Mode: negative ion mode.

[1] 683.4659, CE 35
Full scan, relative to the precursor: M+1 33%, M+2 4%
Masse 253.1263 Int. 80 / Masse 255.2719 Int. 425 / Masse 275.1425 Int. 58 C13H24O4P-
Masse 277.2173 Int. 999 C18H29O2- / Masse 279.3362 Int. 134 / Masse 423.3485 Int. 367 C26H47O4-
Masse 489.4091 Int. 40 / Masse 497.9057 Int. 33 / Masse 525.1635 Int. 39
Masse 548.1541 Int. 99 / Masse 553.4333 Int. 26 / Masse 593.6148 Int. 26
Masse 599.3675 Int. 28 / Masse 609.4214 Int. 25 / Masse 613.5037 Int. 22
Masse 624.5649 Int. 25 / Masse 625.5995 Int. 70 / Masse 637.5013 Int. 27
Masse 638.9247 Int. 24 / Masse 645.8552 Int. 23 / Masse 647.4765 Int. 65
Masse 649.0412 Int. 51 / Masse 651.6441 Int. 24 / Masse 653.5984 Int. 25
Masse 663.0255 Int. 67 / Masse 665.2570 Int. 145 / Masse 666.5723 Int. 26
Masse 667.7130 Int. 24
What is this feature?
Best ion formula, uncertain: C38H68O8P-. (p = 0.63). RT = 91.5 min

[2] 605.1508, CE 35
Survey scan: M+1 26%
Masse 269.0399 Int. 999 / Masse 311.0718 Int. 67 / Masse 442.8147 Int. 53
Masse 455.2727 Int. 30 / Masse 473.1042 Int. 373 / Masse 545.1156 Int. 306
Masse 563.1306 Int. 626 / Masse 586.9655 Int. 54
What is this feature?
Best ion formula, uncertain: C28H29O15-. This scan alone may not settle the call. Some main peaks are unassigned, so the spectrum may be mixed. RT = 91.5 min

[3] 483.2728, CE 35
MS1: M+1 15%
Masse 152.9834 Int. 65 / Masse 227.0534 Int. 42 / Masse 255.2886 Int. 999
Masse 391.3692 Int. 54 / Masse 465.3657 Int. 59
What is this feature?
Best ion formula, uncertain: C22H44O9P-. Some main peaks are unassigned, so the spectrum may be mixed. RT = 91.5 min

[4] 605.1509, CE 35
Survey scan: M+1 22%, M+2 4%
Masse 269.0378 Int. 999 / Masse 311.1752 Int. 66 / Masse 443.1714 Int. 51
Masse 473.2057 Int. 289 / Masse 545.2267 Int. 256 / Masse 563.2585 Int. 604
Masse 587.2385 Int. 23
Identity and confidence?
Best ion formula, uncertain: C28H29O15-. This scan alone may not settle the call. Some main peaks are unassigned, so the spectrum may be mixed. RT = 91.6 min

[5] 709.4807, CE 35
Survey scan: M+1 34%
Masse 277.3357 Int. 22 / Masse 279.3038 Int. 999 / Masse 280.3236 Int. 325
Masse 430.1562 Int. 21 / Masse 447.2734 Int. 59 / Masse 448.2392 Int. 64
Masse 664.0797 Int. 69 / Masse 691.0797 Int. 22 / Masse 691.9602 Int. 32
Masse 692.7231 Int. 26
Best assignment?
Best ion formula, uncertain: C40H70O8P-. This scan alone may not settle the call. RT = 91.6 min

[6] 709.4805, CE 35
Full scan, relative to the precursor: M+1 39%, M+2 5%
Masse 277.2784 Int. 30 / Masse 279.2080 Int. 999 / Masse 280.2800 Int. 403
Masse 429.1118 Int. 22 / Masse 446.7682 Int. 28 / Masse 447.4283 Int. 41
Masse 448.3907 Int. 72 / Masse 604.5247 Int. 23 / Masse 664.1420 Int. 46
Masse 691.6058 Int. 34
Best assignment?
Best ion formula, uncertain: C40H70O8P-. This scan alone may not settle the call. RT = 91.6 min

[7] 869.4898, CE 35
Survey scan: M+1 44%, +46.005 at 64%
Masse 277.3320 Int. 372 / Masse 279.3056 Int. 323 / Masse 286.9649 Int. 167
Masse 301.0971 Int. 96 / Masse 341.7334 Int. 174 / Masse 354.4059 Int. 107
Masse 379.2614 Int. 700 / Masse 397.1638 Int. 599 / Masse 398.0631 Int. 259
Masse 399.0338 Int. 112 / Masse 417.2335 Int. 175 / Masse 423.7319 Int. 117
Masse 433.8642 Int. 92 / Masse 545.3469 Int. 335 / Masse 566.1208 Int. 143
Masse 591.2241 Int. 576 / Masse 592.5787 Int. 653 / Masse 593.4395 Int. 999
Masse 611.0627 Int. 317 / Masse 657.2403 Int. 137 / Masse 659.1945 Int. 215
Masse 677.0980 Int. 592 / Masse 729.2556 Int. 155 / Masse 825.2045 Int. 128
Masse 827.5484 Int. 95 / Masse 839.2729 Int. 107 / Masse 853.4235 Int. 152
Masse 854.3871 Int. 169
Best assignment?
Best ion formula, uncertain: C45H73O16-. RT = 91.7 min

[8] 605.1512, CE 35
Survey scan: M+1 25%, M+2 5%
Masse 255.1894 Int. 20 / Masse 269.0444 Int. 749 C15H9O5- / Masse 270.1633 Int. 997 C18H22O2-•
Masse 311.3098 Int. 27 / Masse 312.0811 Int. 57 / Masse 395.7792 Int. 28
Masse 413.2499 Int. 20 / Masse 432.2479 Int. 23 / Masse 435.3725 Int. 30
Masse 443.8693 Int. 50 / Masse 456.1898 Int. 23 / Masse 474.1001 Int. 504 C19H22O14-•
Masse 475.1630 Int. 24 / Masse 545.0131 Int. 59 / Masse 546.1542 Int. 607
Masse 548.2167 Int. 42 / Masse 549.6346 Int. 29 / Masse 560.3953 Int. 24
Masse 562.8281 Int. 112 / Masse 564.1078 Int. 999 / Masse 570.2028 Int. 43
Masse 575.2911 Int. 21 / Masse 587.2863 Int. 120 / Masse 588.4088 Int. 84
What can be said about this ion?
Best ion formula, uncertain: C28H29O15-. (p = 0.59). RT = 91.7 min

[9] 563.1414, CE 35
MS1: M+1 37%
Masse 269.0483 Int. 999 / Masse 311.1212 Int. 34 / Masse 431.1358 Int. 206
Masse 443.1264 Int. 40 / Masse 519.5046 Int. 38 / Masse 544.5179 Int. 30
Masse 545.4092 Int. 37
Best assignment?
Composition C26H27O14-; not identified further. This scan alone may not settle the call. Some main peaks are unassigned, so the spectrum may be mixed. RT = 91.7 min

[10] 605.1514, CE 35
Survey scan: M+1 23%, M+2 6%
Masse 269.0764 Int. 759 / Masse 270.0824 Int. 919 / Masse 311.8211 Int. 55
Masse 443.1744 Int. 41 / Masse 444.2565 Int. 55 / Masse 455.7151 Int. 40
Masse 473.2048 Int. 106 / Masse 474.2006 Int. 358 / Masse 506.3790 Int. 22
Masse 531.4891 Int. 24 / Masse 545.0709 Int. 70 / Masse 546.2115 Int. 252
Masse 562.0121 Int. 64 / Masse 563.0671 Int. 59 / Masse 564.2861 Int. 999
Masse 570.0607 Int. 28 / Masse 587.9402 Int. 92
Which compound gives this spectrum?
Best ion formula, uncertain: C28H29O15-. This scan alone may not settle the call. Some main peaks are unassigned, so the spectrum may be mixed. RT = 91.8 min

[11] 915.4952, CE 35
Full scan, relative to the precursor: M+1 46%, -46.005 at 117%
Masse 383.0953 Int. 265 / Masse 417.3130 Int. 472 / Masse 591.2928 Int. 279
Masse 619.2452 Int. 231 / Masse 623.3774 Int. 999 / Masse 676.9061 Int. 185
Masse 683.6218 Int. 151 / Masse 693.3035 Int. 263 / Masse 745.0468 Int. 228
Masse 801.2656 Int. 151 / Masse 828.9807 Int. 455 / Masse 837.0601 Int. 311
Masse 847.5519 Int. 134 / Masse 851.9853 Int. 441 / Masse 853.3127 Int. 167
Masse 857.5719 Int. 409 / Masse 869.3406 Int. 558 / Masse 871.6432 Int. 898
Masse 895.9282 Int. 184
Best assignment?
Best ion formula, uncertain: C46H75O18-. Some main peaks are unassigned, so the spectrum may be mixed. RT = 91.8 min

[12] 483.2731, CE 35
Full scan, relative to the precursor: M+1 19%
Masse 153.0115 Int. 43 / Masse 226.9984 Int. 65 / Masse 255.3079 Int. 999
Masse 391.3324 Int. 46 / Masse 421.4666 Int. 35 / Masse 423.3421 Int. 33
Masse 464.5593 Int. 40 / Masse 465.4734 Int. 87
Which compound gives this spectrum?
Best ion formula, uncertain: C22H44O9P-. This scan alone may not settle the call. RT = 92.1 min

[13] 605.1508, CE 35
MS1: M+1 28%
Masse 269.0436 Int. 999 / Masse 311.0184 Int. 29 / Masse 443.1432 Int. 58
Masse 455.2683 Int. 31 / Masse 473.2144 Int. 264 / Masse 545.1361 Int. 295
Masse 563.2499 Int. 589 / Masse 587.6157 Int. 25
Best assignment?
Best ion formula, uncertain: C28H29O15-. This scan alone may not settle the call. Some main peaks are unassigned, so the spectrum may be mixed. RT = 92.1 min

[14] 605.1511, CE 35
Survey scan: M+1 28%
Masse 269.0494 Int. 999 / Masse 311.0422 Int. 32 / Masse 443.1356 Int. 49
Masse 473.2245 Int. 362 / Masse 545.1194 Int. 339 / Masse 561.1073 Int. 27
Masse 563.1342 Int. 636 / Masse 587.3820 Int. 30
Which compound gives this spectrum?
Likely formula C28H30O15 ([M-H]-, ion C28H29O15-). Some main peaks are unassigned, so the spectrum may be mixed. RT = 92.2 min

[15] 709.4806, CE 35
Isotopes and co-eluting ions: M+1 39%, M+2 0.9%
Masse 279.2700 Int. 999 C19H35O- / Masse 280.2613 Int. 402 / Masse 447.2158 Int. 104 C21H36O8P-
Masse 448.2977 Int. 36 / Masse 607.8765 Int. 24 / Masse 664.1274 Int. 53
Masse 666.4012 Int. 21
Identity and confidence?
Tentatively CCCCCC=CCC=CCCCCCCCC(=O)OCC(COP(=O)(O)OC)OC(=O)CCCCCCCC=CCC=CCCCCC or a related isomer (C40H71O8P, [M-H]-). This scan alone may not settle the call. (p = 0.53). RT = 92.2 min

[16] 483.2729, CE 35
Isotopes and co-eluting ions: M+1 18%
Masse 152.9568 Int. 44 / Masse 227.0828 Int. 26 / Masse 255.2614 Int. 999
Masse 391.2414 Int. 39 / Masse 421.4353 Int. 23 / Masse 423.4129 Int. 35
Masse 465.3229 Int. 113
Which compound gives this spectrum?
Best ion formula, uncertain: C22H44O9P-. This scan alone may not settle the call. Some main peaks are unassigned, so the spectrum may be mixed. RT = 92.2 min

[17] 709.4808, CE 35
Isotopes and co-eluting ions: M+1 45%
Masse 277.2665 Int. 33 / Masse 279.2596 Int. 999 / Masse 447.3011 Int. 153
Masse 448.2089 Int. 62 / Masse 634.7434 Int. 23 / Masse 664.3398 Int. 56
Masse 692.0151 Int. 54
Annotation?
Best ion formula, uncertain: C40H70O8P-. This scan alone may not settle the call. Some main peaks are unassigned, so the spectrum may be mixed. RT = 92.2 min

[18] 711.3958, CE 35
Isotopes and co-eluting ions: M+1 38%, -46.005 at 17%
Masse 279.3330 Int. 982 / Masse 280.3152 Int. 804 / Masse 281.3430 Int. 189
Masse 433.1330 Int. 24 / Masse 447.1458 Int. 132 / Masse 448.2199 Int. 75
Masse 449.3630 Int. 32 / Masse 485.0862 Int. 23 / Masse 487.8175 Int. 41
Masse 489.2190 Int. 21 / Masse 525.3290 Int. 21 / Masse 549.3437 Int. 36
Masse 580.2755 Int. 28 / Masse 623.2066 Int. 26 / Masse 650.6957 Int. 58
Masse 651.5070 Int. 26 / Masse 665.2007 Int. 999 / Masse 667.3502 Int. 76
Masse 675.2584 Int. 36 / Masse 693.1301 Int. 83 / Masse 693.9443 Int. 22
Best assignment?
Best ion formula, uncertain: C37H59O13-. Some main peaks are unassigned, so the spectrum may be mixed. RT = 92.3 min

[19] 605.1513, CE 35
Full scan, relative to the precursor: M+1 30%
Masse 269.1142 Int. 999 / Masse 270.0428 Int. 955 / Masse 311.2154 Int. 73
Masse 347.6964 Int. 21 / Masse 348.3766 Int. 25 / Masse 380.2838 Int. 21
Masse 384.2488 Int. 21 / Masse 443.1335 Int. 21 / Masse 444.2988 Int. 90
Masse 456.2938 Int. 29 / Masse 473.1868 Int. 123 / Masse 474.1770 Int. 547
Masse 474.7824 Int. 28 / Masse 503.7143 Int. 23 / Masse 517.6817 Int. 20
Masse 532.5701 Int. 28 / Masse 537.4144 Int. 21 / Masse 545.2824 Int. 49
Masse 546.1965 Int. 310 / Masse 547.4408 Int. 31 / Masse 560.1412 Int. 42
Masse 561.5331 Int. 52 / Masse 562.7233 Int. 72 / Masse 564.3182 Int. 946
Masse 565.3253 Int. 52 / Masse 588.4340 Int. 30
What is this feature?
Best ion formula, uncertain: C28H29O15-. This scan alone may not settle the call. Some main peaks are unassigned, so the spectrum may be mixed. RT = 92.4 min

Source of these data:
Listed for the study as a whole: Petroselinum crispum, blank sample
Instrument: LTQ-FT (Thermo Fisher Scientific)
Run details: cultivar: Paramount; tissue: shoot; organism: Petroselinum crispum
Data set: LC-MS analysis of parsley
